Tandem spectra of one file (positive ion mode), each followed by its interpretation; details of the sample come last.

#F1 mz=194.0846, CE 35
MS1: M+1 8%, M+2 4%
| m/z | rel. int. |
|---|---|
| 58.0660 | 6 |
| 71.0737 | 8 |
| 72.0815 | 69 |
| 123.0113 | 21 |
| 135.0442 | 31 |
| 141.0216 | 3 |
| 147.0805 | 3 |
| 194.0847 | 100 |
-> Ion formula probably C7H16NO3S+. RT 17.2 min.

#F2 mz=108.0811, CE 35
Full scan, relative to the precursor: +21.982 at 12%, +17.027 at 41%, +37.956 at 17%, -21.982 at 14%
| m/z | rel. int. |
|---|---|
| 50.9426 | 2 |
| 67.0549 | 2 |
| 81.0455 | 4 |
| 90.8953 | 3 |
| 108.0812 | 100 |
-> Ion formula probably C7H10N+. May be an in-source fragment. RT 17.2 min.

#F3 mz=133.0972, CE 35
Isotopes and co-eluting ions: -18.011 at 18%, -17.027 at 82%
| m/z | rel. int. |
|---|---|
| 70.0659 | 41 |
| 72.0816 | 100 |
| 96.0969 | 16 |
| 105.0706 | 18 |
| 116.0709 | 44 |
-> Neutral losses: NH3 to 116.0709. Likely formula C5H12N2O2 ([M+H]+, ion C5H13N2O2+). RT 17.2 min.
Candidates, with the chance of each: Ornithine, NCCCC(N)C(=O)O as [M+H]+ 0.17; 2-(1-aminoethylamino)propanoic acid, CC(N)NC(C)C(=O)O as [M+H]+ 0.07; Proline, O=C(O)C1CCCN1 as [M+NH4]+ 0.06; not listed 0.70

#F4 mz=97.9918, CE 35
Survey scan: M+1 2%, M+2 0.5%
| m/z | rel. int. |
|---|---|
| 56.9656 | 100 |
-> Likely inorganic or metal-containing ion. This scan alone may not settle the call. RT 17.3 min.

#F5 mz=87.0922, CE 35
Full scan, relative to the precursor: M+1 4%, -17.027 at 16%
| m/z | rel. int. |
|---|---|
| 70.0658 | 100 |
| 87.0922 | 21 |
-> Neutral losses: NH3 to 70.0658. Likely formula C4H10N2 ([M+H]+, ion C4H11N2+). RT 17.3 min.
Candidates for C4H10N2 [M+H]+, with the chance of each: 2-methylprop-1-ene-1,1-diamine, CC(C)=C(N)N 0.11; 1-imino-2-methylpropan-2-amine, CC(C)(N)C=N 0.04; but-3-ene-1,1-diamine, C=CCC(N)N 0.04; 2-(methylideneamino)propan-2-amine, C=NC(C)(C)N 0.04; pyrrolidin-3-amine, NC1CCNC1 0.03; not listed 0.74

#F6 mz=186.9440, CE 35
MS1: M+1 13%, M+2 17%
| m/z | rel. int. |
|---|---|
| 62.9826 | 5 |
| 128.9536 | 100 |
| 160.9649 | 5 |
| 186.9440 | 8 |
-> Likely inorganic or metal-containing ion. RT 17.3 min.

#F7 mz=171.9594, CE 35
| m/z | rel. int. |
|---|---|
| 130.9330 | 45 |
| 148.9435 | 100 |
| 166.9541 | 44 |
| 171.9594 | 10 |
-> Likely inorganic or metal-containing ion. RT 17.3 min.

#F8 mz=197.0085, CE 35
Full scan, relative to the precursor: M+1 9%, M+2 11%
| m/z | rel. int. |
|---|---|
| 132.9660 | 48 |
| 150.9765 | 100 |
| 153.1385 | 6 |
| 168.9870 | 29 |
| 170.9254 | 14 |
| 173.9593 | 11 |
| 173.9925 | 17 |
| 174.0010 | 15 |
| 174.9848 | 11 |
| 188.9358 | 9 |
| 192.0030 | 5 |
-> Likely inorganic or metal-containing ion. RT 17.3 min.

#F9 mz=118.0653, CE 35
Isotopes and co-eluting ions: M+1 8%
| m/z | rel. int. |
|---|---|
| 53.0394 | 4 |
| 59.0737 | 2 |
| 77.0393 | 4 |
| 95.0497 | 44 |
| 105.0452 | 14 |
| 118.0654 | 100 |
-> Ion formula probably C8H8N+. RT 17.3 min.

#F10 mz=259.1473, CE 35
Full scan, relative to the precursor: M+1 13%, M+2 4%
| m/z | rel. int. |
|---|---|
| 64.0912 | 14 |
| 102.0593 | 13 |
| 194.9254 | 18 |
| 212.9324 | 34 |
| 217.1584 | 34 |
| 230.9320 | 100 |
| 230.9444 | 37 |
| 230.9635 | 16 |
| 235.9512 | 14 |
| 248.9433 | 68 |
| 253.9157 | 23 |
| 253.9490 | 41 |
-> Likely inorganic or metal-containing ion. This scan alone may not settle the call. RT 17.3 min.

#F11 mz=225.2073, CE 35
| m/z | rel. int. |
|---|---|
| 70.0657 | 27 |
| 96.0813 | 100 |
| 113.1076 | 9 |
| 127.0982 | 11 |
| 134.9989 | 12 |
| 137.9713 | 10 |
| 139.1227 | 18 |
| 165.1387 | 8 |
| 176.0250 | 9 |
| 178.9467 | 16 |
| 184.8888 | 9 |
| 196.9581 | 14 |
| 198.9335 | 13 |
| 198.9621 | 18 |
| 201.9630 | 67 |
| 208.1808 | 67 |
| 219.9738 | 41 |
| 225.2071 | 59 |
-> Neutral losses: NH3 to 208.1808. Ion formula probably C12H25N4+. This spectrum alone may not be enough to confirm it. The spectrum may be mixed. RT 17.3 min.
Candidates for C12H24N4 [M+H]+, with the chance of each: CC1CC2NC(C)NC3NC(C)CC(N1)C23 0.10; 5,12-dimethyl-1,4,8,11-tetrazacyclotetradeca-4,11-diene, CC1=NCCNCCC(C)=NCCNCC1 0.08; CC1CC2NC(C)CC3NC(C)CC(N1)N32 0.03; not listed 0.79

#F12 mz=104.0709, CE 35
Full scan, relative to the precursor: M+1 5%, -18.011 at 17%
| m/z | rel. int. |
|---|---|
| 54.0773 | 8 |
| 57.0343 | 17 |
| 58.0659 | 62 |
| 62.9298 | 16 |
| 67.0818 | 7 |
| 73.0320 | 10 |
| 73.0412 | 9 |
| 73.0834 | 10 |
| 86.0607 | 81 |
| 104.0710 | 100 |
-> Neutral losses: H2O to 86.0607, CH2O2 to 58.0659. [M+H]+ of C4H9NO2, probably 3-aminoisobutanoic acid, CC(CN)C(=O)O. RT 17.4 min.
Candidates for C4H9NO2 [M+H]+, with the chance of each: 3-aminoisobutanoic acid, CC(CN)C(=O)O 0.76; not listed 0.24

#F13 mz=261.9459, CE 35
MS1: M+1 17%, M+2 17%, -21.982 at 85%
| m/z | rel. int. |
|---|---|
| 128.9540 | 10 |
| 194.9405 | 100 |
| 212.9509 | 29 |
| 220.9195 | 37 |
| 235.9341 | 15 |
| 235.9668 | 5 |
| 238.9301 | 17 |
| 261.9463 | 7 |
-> Likely inorganic or metal-containing ion. RT 17.4 min.

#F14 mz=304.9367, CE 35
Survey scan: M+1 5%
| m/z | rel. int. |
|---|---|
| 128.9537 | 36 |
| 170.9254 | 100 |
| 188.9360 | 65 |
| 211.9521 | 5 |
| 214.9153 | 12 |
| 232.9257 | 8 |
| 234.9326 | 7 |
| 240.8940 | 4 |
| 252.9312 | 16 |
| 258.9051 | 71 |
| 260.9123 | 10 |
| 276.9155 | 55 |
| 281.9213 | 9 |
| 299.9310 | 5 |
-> Likely inorganic or metal-containing ion. RT 17.4 min.

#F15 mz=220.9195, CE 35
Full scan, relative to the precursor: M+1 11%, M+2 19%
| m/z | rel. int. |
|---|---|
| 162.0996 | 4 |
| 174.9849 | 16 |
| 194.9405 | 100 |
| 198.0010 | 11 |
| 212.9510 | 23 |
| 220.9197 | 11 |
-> Likely inorganic or metal-containing ion. RT 17.4 min.

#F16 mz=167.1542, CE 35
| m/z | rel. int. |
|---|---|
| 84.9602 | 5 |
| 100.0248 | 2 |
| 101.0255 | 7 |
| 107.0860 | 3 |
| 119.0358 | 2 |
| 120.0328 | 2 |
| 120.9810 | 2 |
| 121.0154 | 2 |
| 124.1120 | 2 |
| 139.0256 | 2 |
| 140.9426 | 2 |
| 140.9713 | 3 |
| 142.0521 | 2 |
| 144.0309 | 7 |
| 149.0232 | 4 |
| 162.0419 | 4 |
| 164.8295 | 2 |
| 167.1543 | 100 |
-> Ion formula probably C10H19N2+. This spectrum alone may not be enough to confirm it. The spectrum may be mixed. RT 17.4 min.

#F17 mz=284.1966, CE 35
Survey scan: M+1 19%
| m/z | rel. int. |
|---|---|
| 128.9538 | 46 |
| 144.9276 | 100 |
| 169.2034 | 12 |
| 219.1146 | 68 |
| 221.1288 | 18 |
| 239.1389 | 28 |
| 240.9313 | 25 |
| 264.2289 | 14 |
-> Likely inorganic or metal-containing ion. RT 17.4 min.

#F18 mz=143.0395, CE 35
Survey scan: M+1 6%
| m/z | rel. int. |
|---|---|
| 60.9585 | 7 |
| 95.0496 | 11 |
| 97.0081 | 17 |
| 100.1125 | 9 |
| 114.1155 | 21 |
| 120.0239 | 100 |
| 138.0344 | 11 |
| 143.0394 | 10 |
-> Small ions: 95.0496 C6H7O+. No confident formula. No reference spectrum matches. RT 17.5 min.

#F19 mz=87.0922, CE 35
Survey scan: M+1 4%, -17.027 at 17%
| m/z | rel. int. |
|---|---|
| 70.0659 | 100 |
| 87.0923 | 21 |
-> Neutral losses: NH3 to 70.0659. Likely formula C4H10N2 ([M+H]+, ion C4H11N2+). RT 17.5 min.
Candidates for C4H10N2 [M+H]+, with the chance of each: 2-methylprop-1-ene-1,1-diamine, CC(C)=C(N)N 0.11; 1-imino-2-methylpropan-2-amine, CC(C)(N)C=N 0.04; but-3-ene-1,1-diamine, C=CCC(N)N 0.04; 2-(methylideneamino)propan-2-amine, C=NC(C)(C)N 0.04; pyrrolidin-3-amine, NC1CCNC1 0.03; not listed 0.74

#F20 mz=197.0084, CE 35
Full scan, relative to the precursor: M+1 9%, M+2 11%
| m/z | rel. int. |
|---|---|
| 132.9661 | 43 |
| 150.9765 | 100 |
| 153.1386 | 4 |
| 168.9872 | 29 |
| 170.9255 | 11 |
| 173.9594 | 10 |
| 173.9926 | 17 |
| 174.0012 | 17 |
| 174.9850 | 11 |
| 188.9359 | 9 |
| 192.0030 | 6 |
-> Likely inorganic or metal-containing ion. RT 17.5 min.

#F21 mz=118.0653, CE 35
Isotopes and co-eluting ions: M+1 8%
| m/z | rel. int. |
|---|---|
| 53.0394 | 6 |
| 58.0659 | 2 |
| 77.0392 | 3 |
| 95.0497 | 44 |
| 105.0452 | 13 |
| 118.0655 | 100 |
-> Assigned ions: 77.0392 C6H5+, 53.0394 C4H5+. Ion formula probably C8H8N+. RT 17.5 min.

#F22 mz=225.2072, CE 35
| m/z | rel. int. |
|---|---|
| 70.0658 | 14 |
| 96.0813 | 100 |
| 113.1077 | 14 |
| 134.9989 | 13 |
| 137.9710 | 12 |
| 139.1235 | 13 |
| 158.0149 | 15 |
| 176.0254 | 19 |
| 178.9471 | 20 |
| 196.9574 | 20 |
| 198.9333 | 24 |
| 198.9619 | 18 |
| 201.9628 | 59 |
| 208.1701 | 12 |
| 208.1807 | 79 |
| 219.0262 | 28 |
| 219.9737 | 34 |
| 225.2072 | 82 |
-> Neutral losses: NH3 to 208.1807. Ion formula probably C12H25N4+. This spectrum alone may not be enough to confirm it. The spectrum may be mixed. RT 17.5 min.

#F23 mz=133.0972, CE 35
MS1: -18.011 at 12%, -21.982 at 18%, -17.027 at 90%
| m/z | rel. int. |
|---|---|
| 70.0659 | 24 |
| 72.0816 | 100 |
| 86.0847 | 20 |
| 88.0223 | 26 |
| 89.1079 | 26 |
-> Neutral losses: CO2 to 89.1079. Assigned ions: 89.1079 C4H13N2+, 72.0816 C4H10N+, 70.0659 C4H8N+. Likely formula C5H12N2O2 ([M+H]+, ion C5H13N2O2+). RT 17.5 min.

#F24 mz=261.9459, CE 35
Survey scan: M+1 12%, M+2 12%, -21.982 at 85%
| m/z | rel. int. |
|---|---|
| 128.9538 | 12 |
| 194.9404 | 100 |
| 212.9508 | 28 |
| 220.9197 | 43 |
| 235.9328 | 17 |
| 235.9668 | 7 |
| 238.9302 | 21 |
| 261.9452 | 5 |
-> Likely inorganic or metal-containing ion. RT 17.6 min.

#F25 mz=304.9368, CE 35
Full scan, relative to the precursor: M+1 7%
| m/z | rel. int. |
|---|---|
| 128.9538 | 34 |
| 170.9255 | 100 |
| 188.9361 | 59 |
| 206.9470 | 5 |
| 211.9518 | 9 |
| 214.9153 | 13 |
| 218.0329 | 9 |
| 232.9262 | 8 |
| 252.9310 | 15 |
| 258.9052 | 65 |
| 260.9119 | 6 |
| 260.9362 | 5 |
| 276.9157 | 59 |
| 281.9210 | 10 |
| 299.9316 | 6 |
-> Likely inorganic or metal-containing ion. RT 17.6 min.

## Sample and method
Mass spectrometer: Q Exactive
Study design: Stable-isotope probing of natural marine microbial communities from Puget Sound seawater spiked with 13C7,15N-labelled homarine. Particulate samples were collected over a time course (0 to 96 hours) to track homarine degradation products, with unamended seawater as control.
Sample: treatment: 13C7,15N-labelled homarine; time: 24 hours; material: marine particulate matter on filter; method: HILIC positive mode DDA; setting: Puget Sound seawater, 8 m depth, summer; dose: 90 nM; latitude and longitude as deposited: 48.15 N, 123.01 W
Title: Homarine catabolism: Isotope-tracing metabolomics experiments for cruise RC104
